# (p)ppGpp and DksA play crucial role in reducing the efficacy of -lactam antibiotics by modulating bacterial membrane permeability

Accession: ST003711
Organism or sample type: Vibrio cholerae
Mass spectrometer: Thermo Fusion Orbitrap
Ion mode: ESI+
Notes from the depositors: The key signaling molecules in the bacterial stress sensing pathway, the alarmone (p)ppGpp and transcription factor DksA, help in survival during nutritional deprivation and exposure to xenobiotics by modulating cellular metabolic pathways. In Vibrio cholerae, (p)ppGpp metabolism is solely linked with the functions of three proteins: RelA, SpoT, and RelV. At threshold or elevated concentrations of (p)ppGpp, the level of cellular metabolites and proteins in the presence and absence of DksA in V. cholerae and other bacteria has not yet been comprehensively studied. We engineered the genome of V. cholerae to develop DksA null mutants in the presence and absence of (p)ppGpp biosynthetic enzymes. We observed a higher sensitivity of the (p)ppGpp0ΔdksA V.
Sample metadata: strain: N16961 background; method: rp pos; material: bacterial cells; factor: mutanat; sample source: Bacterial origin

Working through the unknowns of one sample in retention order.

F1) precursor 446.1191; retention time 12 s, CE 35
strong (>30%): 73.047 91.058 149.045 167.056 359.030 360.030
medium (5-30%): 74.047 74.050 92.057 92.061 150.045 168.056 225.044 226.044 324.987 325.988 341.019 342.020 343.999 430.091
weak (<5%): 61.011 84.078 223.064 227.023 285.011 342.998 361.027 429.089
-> Reads as siloxane background ion. (p = 0.95)

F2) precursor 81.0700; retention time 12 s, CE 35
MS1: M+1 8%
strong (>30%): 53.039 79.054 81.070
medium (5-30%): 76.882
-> Neutral losses: C2H4 to 53.039. Best ion formula, uncertain: C6H9+.

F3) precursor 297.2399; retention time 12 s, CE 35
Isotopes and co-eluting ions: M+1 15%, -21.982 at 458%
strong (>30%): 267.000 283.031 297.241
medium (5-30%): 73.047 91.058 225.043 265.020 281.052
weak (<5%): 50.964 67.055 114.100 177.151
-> Ion formula C16H34NaO3+; adduct and structure open. Another ion of the same compound would help confirm this. Some main peaks are unassigned, so the spectrum may be mixed.

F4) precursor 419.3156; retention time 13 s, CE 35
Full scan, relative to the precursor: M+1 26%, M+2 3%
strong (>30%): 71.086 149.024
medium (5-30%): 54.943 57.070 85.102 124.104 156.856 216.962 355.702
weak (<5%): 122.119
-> Small ions: 85.102 C6H13+, 71.086 C5H11+, 57.070 C4H9+. Ranked ion formulas (unconfirmed): C26H43O4+ (score 0.85, explains 66%). The first would be C26H42O4 as [M+H]+. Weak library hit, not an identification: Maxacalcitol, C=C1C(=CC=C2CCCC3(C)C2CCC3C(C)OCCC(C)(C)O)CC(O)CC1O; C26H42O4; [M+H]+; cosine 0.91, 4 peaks.

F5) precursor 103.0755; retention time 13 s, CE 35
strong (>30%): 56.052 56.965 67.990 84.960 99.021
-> Likely formula C5H10O2 ([M+H]+, ion C5H11O2+). Some main peaks are unassigned, so the spectrum may be mixed. The spectrum may be mixed.

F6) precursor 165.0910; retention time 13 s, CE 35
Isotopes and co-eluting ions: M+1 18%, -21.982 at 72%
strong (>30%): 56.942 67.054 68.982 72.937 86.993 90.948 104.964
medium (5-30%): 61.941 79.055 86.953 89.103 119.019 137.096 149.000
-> Neutral losses: CO to 137.096. Best ion formula, uncertain: C10H13O2+. Some main peaks are unassigned, so the spectrum may be mixed.

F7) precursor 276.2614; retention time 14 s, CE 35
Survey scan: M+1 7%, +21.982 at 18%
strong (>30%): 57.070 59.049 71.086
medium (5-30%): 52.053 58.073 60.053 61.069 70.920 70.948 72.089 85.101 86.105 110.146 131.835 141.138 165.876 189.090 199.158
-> Likely formula C16H34O3 ([M+H]+, ion C16H35O3+). What was isolated is the M+1 isotope of that ion. (p = 0.92)

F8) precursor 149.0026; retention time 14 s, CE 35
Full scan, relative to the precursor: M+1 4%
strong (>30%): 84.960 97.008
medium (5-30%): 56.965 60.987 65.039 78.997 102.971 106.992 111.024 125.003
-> Probably not a sample metabolite as such: calcium adduct ion, CaC5H5N2O+. (p = 0.70)
